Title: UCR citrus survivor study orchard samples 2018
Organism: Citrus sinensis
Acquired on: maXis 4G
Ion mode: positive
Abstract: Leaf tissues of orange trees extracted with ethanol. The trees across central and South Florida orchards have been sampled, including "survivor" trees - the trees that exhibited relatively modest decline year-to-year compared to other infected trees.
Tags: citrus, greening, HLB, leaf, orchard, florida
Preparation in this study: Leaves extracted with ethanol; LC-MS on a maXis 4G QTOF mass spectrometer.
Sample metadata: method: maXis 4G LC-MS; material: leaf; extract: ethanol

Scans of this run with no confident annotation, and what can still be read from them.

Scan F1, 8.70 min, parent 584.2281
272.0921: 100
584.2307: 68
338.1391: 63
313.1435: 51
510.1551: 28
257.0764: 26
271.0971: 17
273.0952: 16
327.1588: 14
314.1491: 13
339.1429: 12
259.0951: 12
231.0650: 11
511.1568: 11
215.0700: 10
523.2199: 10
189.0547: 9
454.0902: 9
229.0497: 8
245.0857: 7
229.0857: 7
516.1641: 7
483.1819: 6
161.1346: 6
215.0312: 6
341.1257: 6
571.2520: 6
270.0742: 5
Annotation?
Tentative composition C34H34NO8+. Confidence 0.58.
Peaks:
  584.2307 = C34H34NO8+ precursor
  516.1641 = C29H26NO8+
  510.1551 = C30H24NO7+
  483.1819 = C30H27O6+
  338.1391 = C20H20NO4+
  327.1588 = C20H23O4+
  313.1435 = C19H21O4+
  272.0921 = C15H14NO4+
  271.0971 = C16H15O4+
  231.0650 = C13H11O4+
  229.0857 = C14H13O3+
  229.0497 = C13H9O4+
  215.0700 = C13H11O3+
  189.0547 = C11H9O3+

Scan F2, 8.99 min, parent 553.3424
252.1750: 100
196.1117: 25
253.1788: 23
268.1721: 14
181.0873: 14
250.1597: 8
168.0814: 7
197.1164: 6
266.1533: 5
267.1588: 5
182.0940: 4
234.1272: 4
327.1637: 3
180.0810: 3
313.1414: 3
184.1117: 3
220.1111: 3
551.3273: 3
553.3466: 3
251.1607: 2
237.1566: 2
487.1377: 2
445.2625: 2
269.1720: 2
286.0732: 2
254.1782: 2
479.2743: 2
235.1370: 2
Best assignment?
Formula candidates: C28H49N4O5S+, score 0.23. By mass alone: 168.0814 C12H10N+.

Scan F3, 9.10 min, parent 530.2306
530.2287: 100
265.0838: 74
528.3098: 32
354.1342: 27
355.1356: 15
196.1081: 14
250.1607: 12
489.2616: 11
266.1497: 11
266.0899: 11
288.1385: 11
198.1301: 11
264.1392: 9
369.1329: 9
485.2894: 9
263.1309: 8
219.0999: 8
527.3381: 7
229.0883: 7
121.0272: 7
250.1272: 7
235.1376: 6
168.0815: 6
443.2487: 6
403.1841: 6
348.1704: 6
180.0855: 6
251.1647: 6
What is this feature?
By mass alone: 168.0815 C12H10N+.

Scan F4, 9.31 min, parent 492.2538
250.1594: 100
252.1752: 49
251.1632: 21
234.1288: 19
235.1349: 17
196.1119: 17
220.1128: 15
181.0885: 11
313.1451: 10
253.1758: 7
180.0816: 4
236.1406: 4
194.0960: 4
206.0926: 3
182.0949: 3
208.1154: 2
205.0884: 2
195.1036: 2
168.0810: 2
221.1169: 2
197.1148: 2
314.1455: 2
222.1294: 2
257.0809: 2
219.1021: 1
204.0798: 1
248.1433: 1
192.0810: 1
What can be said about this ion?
Formula candidates: C25H38N3O5S+, score 0.08.

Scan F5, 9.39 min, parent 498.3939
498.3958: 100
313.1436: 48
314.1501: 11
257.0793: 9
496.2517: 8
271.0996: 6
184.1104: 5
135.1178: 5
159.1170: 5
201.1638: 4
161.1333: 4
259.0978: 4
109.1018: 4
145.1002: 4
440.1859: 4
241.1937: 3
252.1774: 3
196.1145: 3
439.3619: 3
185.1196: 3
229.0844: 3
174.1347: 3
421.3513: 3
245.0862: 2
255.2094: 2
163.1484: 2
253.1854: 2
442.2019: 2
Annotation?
Tentative composition C32H52NO3+. This scan alone may not settle the call.

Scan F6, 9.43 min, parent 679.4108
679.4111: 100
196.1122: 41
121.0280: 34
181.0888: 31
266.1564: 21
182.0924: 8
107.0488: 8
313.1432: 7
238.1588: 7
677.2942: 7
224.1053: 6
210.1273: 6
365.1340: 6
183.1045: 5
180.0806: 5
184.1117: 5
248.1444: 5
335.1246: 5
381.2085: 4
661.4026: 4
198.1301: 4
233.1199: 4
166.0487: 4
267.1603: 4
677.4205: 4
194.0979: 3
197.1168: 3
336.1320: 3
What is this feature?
By mass alone: 107.0488 C7H7O+.

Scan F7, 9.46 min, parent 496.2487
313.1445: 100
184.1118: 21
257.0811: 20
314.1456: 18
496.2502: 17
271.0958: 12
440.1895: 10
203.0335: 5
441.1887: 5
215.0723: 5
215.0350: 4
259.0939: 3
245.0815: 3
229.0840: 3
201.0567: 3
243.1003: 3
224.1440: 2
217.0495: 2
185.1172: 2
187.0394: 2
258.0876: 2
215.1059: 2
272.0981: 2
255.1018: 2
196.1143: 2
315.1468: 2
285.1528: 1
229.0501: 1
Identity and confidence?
Tentative composition C32H34NO4+. Confidence 0.77.
Peaks:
  496.2502 = C32H34NO4+ precursor
  313.1445 = C19H21O4+
  271.0958 = C16H15O4+
  257.0811 = C15H13O4+
  203.0335 = C11H7O4+
  184.1118 = C13H14N+

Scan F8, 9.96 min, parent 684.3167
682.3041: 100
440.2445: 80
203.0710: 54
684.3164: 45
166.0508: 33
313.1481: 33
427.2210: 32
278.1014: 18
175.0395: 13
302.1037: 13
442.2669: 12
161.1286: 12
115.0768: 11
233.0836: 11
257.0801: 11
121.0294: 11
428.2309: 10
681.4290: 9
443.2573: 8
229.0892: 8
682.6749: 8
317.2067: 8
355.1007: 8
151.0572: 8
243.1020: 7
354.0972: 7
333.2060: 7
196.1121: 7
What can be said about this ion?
By mass alone: 161.1286 C7H17N2O2+.

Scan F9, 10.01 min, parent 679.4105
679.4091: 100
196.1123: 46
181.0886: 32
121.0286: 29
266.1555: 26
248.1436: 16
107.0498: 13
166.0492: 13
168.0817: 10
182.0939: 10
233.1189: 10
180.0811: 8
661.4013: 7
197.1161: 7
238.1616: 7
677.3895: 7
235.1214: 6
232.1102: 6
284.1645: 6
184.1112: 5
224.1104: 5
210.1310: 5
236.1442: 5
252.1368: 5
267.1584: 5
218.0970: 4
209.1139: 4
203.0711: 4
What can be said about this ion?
Precursor loses H2O to 661.4013. By mass alone: 107.0498 C7H7O+.

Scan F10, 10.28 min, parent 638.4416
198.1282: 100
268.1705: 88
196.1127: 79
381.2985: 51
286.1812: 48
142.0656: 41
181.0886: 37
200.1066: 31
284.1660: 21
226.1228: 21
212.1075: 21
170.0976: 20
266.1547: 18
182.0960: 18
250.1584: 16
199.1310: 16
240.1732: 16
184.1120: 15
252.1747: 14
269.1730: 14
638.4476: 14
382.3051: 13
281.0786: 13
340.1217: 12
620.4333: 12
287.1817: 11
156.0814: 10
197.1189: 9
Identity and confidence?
By mass alone: 156.0814 C11H10N+, 142.0656 C10H8N+.

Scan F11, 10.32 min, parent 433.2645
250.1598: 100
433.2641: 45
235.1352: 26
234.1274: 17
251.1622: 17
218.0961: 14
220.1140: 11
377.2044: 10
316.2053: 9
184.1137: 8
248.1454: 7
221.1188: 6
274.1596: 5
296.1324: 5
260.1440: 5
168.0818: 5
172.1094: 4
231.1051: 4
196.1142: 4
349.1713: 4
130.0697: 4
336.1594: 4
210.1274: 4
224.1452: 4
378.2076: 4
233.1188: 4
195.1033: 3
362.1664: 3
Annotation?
Tentative composition C31H33N2+. Confidence 0.84.
Peaks:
  433.2641 = C31H33N2+ precursor
  349.1713 = C25H21N2+
  316.2053 = C23H26N+
  274.1596 = C20H20N+
  260.1440 = C19H18N+
  250.1598 = C18H20N+
  235.1352 = C17H17N+•
  234.1274 = C17H16N+
  218.0961 = C16H12N+
  168.0818 = C12H10N+
Ranked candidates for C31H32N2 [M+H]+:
  C=CC=Cc1c(C)n(CC(C)N(c2ccccc2)c2ccccc2C(=C)C)c2ccccc12: 7%
  CC1=NCC(C(c2ccc(C)cc2)C2(C)C=c3c(C)c(-c4ccccc4)c(C)nc3=CC2)=C1: 3%
  something else: 90%

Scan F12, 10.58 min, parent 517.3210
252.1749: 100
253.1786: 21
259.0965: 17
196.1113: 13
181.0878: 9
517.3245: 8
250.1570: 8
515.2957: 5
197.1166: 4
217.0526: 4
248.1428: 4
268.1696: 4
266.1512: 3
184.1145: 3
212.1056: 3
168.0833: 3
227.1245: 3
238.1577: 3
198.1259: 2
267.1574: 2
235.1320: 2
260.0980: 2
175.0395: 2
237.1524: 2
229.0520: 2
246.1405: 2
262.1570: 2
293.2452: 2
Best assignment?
Tentative composition C36H41N2O+. This scan alone may not settle the call. Confidence 0.73.
Peaks:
  517.3245 = C36H41N2O+ precursor
  252.1749 = C18H22N+
  196.1113 = C14H14N+

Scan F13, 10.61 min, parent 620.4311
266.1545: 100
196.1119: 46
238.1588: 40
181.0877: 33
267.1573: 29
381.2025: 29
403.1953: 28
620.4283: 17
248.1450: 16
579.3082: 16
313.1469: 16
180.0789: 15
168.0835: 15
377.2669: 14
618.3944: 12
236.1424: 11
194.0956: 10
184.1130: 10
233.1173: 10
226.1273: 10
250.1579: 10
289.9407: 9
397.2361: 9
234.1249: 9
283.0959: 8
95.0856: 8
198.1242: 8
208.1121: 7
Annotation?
By mass alone: 95.0856 C7H11+.

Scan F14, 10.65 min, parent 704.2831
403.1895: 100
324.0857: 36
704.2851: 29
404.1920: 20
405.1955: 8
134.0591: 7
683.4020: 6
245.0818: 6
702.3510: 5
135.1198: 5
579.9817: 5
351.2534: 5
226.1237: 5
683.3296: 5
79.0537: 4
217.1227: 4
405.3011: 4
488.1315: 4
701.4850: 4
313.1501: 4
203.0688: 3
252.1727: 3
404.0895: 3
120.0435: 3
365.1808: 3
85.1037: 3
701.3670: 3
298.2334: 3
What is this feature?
Ion C40H43NNaO9+, likely [M+Na]+ of C40H43NO9; structure open. Another ion of the same compound would help confirm this. Confidence 0.87.
Peaks:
  704.2851 = C40H43NNaO9+ precursor
  324.0857 = C16H15NNaO5+
  245.0818 = C14H13O4+
  226.1237 = C15H16NO+

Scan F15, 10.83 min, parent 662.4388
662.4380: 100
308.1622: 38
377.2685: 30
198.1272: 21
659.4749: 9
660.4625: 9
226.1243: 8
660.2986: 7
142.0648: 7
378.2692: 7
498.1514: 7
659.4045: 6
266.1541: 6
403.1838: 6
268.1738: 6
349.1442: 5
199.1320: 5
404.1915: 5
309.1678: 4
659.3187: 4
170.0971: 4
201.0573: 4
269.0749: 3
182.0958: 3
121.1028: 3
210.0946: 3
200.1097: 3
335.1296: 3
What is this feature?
By mass alone: 170.0971 C12H12N+, 142.0648 C10H8N+.

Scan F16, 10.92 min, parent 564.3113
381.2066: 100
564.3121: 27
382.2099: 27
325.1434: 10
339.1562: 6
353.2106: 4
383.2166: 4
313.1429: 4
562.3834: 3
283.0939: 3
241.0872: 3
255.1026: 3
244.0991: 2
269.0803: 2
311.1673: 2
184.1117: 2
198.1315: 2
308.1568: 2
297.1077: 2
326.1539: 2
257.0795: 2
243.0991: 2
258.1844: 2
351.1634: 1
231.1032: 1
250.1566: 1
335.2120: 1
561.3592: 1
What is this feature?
Formula candidates: C29H46N3O6S+, score 0.24.

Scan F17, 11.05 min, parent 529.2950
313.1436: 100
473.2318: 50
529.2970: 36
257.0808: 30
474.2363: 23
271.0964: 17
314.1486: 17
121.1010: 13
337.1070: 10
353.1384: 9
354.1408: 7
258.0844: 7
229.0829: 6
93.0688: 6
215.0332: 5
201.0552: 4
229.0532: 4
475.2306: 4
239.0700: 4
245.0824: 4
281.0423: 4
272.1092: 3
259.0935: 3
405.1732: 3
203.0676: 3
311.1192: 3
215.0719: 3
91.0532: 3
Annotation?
Formula candidates: C26H45N2O7S+, score 0.54. If C26H45N2O7S+: fragment formulas: 473.2318 C22H37N2O7S+, 353.1384 C13H25N2O7S+, 337.1070 C12H21N2O7S+, 313.1436 C11H25N2O6S+, 229.0829 C9H13N2O5+, 229.0532 C10H13O4S+, 201.0552 C12H9O3+, 121.1010 C9H13+. Precursor loses C4H8 to 473.2318.

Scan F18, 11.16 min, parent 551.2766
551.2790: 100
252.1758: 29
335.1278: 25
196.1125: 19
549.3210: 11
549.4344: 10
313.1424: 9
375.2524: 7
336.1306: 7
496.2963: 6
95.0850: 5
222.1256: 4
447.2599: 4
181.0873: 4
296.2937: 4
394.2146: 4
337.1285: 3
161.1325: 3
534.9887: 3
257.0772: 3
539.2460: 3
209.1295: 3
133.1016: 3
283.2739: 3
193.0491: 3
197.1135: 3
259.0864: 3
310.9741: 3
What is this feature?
By mass alone: 161.1325 C12H17+, 133.1016 C10H13+.

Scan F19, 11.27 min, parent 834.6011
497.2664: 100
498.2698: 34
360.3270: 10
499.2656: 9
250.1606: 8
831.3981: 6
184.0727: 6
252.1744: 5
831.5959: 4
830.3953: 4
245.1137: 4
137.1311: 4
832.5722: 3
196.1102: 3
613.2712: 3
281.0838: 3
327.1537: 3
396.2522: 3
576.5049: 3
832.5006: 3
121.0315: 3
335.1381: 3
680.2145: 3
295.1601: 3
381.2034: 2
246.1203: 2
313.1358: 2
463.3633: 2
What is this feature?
Tentative composition C48H85NO8P+. Confidence 0.58.
Peaks:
  497.2664 = C26H42O7P+
  360.3270 = C24H42NO+
  252.1744 = C18H22N+
  184.0727 = C5H15NO4P+
